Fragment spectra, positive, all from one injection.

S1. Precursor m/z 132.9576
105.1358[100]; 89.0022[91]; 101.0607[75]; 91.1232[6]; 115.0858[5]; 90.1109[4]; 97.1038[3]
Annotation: Reads as inorganic or metal-containing ion. This scan alone may not settle the call. Retention time: 10.5 min.

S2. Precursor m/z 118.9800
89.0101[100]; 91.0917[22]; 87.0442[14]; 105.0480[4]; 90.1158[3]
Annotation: Reads as inorganic or metal-containing ion. This scan alone may not settle the call. Retention time: 10.5 min.

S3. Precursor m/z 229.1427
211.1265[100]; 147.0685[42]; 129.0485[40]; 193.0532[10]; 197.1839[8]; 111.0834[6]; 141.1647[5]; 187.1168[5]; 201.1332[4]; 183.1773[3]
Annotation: Ion formula probably C12H21O4+. This scan alone may not settle the call. Much of the strong signal is not assigned to this ion. Retention time: 10.5 min.

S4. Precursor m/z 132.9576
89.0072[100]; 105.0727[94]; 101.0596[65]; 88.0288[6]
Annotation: Reads as inorganic or metal-containing ion. This scan alone may not settle the call. Retention time: 10.5 min.

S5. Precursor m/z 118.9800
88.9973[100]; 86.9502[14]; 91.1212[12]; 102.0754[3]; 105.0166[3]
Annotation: Reads as inorganic or metal-containing ion. This scan alone may not settle the call. Retention time: 10.5 min.

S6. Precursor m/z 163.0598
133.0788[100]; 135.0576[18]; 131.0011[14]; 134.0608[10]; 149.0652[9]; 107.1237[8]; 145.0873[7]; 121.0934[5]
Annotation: Ion formula probably C6H11O5+. This scan alone may not settle the call. Much of the strong signal is not assigned to this ion. Retention time: 10.5 min.

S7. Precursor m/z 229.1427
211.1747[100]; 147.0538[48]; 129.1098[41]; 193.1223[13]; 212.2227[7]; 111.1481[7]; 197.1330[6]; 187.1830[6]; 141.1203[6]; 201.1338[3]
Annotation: Composition C12H21O4+; not identified further. This scan alone may not settle the call. Much of the strong signal is not assigned to this ion. Retention time: 10.5 min.

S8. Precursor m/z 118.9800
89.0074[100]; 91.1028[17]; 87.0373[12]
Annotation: Reads as inorganic or metal-containing ion. This scan alone may not settle the call. Retention time: 10.5 min.

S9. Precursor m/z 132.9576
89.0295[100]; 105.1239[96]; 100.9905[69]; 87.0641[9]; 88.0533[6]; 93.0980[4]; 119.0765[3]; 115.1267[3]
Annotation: Reads as inorganic or metal-containing ion. This scan alone may not settle the call. Retention time: 10.5 min.

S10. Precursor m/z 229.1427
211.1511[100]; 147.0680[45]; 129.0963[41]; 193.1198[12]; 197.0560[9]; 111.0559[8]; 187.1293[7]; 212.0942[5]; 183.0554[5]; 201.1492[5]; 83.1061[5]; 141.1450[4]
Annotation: Ion formula probably C12H21O4+. This scan alone may not settle the call. Much of the strong signal is not assigned to this ion. Retention time: 10.5 min.

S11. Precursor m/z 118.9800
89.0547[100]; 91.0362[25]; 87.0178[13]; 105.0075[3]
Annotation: Reads as inorganic or metal-containing ion. This scan alone may not settle the call. Retention time: 10.5 min.

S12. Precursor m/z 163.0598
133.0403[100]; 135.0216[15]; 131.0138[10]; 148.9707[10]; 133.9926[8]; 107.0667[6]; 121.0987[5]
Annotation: Ion formula probably C6H11O5+. This scan alone may not settle the call. Much of the strong signal is not assigned to this ion. Retention time: 10.5 min.

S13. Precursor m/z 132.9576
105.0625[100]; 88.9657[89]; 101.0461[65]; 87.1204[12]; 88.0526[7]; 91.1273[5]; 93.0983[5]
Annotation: Reads as inorganic or metal-containing ion. This scan alone may not settle the call. Retention time: 10.6 min.

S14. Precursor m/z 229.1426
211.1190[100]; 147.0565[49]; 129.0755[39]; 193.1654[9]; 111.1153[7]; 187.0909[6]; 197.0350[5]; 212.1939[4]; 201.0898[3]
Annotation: Ion formula probably C12H21O4+. This scan alone may not settle the call. Much of the strong signal is not assigned to this ion. Retention time: 10.6 min.

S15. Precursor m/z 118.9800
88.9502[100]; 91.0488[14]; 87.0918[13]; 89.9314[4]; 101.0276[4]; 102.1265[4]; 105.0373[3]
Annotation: Reads as inorganic or metal-containing ion. This scan alone may not settle the call. Retention time: 10.6 min.

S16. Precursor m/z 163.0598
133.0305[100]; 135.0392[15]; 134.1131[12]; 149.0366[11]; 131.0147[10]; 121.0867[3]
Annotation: Ion formula probably C6H11O5+. This scan alone may not settle the call. Much of the strong signal is not assigned to this ion. Retention time: 10.6 min.

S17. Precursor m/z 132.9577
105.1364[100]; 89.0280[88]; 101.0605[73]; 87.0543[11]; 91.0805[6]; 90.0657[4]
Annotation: Reads as inorganic or metal-containing ion. This scan alone may not settle the call. Retention time: 10.6 min.

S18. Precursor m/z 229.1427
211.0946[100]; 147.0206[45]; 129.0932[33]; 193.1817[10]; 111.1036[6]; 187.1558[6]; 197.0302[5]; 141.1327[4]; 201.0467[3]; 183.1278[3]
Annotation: Ion formula probably C12H21O4+. This scan alone may not settle the call. Much of the strong signal is not assigned to this ion. Retention time: 10.6 min.

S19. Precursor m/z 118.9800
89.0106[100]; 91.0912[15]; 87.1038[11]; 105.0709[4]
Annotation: Reads as inorganic or metal-containing ion. This scan alone may not settle the call. Retention time: 10.6 min.

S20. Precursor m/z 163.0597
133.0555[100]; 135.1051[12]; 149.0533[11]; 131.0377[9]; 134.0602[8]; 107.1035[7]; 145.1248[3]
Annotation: Ion formula probably C6H11O5+. This scan alone may not settle the call. Much of the strong signal is not assigned to this ion. Retention time: 10.6 min.

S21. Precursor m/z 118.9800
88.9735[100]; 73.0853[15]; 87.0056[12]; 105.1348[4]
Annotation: Reads as inorganic or metal-containing ion. This scan alone may not settle the call. Retention time: 10.6 min.

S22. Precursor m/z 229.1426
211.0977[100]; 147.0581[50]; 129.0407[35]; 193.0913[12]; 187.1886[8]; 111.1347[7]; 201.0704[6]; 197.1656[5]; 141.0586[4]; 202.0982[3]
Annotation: Composition C12H21O4+; not identified further. This scan alone may not settle the call. Much of the strong signal is not assigned to this ion. Retention time: 10.6 min.

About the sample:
Species: Homo sapiens
MS platform: LTQ Orbitrap Velos (Thermo Scientific)
Material: maternal plasma
Data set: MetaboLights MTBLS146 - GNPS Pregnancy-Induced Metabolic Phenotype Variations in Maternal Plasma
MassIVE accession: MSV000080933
